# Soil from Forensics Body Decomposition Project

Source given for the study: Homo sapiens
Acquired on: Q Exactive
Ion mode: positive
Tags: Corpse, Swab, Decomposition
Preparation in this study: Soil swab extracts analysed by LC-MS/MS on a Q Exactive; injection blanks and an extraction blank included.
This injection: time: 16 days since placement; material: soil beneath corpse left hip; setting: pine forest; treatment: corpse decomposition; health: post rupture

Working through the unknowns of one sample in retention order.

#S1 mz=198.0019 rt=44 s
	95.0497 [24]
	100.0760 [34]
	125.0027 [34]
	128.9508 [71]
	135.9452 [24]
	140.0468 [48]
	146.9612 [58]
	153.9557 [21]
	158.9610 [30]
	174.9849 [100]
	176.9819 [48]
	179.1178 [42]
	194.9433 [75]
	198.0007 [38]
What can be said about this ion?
Reads as calcium adduct ion (CaC7H10O2S+).

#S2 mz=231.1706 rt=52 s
	84.9603 [8]
	86.0969 [100] [C5H12N+]
	87.1003 [7]
	116.0709 [5] [C5H10NO2+]
	117.0746 [4]
	118.0876 [3]
	132.1019 [15] [C6H14NO2+]
	176.9401 [2]
	185.1646 [8] [C10H21N2O+]
	192.9108 [3]
	204.9359 [3]
	208.9584 [5]
	231.1701 [18] [C11H23N2O3+ precursor]
What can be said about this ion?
Likely formula C11H22N2O3 ([M+H]+, ion C11H23N2O3+). A better scan would help confirm this.
Candidates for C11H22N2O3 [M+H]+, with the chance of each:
Valylleucine, CC(C)CC(NC(=O)C(N)C(C)C)C(=O)O 0.05
ValylIsoleucine, CCC(C)C(NC(=O)C(N)C(C)C)C(=O)O 0.05
other 0.90

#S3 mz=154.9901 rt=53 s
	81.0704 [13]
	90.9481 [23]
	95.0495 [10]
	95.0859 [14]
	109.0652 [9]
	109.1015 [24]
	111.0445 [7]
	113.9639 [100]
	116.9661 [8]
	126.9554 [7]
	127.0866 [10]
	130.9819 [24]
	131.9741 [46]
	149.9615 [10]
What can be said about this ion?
Reads as iron adduct ion (FeC4H7N2O+).

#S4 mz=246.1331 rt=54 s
	84.9606 [6]
	109.1014 [39] [C8H13+]
	124.0870 [100]
	165.0926 [8]
	170.1173 [45] [C9H16NO2+]
	173.1176 [17] [C9H17O3+]
	175.0989 [10]
	182.1178 [43] [C10H16NO2+]
	200.1280 [51] [C10H18NO3+]
	204.9309 [10]
	210.1156 [10]
	212.1312 [10]
	224.9304 [13]
	228.1268 [12]
Annotation?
Best ion formula, uncertain: C11H20NO5+.

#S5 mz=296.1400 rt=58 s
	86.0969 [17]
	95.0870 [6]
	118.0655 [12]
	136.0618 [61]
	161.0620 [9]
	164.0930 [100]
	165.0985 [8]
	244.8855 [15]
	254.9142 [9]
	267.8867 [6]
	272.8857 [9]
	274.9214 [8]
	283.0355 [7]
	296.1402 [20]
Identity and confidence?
Low-mass fragments fit 164.0930 C7H10N5+, 136.0618 C5H6N5+, 118.0655 C8H8N+, 86.0969 C5H12N+. Possible markers: 136.0618 (protonated adenine), 86.0969 (leucine or isoleucine immonium). No formula scored well. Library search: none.

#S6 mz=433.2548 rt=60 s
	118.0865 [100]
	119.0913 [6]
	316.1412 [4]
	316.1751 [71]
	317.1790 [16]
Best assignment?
Low-mass fragments fit 118.0865 C5H12NO2+. Tentative formulas, best first: C20H37N2O8+ 0.09. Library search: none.

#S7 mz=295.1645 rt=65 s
	86.0969 [100] [C5H12N+]
	87.1008 [7]
	120.0825 [10]
	136.0772 [10]
	164.0952 [9]
	165.0568 [9]
	182.0840 [12] [C12H10N2+•]
	216.8941 [10]
	244.8900 [27]
	254.9100 [18]
	272.8860 [14]
	272.9257 [12]
	283.0354 [8]
	295.1628 [11] [C15H23N2O4+ precursor]
What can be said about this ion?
[M+H]+ of C15H22N2O4; a weak lead is H-Leu-Tyr-OH, CC(C)CC(N)C(=O)NC(Cc1ccc(O)cc1)C(=O)O or something close to it.
Candidates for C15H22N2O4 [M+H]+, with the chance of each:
H-Leu-Tyr-OH, CC(C)CC(N)C(=O)NC(Cc1ccc(O)cc1)C(=O)O 0.35
Ile-Tyr, CCC(C)C(N)C(=O)NC(Cc1ccc(O)cc1)C(=O)O 0.07
other 0.58

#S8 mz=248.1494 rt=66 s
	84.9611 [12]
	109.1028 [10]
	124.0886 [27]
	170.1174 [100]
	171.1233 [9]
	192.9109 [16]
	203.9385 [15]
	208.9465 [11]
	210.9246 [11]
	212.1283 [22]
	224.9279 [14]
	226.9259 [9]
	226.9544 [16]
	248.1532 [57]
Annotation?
Losses from the precursor: 2 H2O to 212.1283. Low-mass fragments fit 170.1174 C9H16NO2+. Tentative formulas, best first: C11H22NO5+ 0.24. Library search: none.

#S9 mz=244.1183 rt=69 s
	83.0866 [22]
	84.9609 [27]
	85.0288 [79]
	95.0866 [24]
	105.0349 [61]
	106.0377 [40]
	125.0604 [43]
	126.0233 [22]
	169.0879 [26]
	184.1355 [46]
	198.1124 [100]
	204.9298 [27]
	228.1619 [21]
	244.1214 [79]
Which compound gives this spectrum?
Losses from the precursor: CH2O2 to 198.1124. Low-mass fragments fit 125.0604 C7H9O2+, 85.0288 C4H5O2+. No formula scored well. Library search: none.

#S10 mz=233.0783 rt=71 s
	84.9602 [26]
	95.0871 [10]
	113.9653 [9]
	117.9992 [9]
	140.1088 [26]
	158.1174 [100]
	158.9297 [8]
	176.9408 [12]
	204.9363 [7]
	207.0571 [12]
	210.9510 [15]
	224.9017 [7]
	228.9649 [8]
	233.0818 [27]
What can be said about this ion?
Best ion formula, uncertain: C11H14NaO4+. The call may need more than this one scan. Much of the strong signal is not assigned to this ion.

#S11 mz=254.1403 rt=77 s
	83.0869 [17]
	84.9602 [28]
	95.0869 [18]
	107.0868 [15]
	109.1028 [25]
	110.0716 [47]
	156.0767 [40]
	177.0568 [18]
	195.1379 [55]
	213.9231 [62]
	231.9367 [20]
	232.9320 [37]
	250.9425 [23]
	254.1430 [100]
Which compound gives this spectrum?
Low-mass fragments fit 110.0716 C5H8N3+. Possible markers: 110.0716 (histidine immonium). No formula scored well. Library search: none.

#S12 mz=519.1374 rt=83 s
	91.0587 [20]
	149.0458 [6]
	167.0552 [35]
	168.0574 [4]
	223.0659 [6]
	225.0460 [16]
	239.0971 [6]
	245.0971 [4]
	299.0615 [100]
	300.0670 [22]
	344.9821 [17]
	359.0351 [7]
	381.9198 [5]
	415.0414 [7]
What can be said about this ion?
Likely siloxane background ion.

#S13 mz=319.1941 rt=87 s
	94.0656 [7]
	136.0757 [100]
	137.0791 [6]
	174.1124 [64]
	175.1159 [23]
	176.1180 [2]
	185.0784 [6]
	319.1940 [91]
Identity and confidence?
Low-mass fragments fit 94.0656 C6H8N+. No formula scored well. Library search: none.

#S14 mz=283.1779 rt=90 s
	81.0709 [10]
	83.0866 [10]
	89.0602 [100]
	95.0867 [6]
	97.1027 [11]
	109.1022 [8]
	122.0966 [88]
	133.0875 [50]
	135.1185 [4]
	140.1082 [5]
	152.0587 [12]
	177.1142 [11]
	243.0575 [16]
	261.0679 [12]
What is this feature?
Low-mass fragments fit 122.0966 C8H12N+, 89.0602 C4H9O2+. Possible markers: 89.0602 (polyethylene glycol unit). No formula scored well. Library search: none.

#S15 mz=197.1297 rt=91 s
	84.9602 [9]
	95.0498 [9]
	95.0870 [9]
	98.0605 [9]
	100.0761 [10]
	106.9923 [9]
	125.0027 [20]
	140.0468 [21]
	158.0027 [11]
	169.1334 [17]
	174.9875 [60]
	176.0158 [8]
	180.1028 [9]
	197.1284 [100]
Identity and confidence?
Best ion formula, uncertain: C10H17N2O2+.
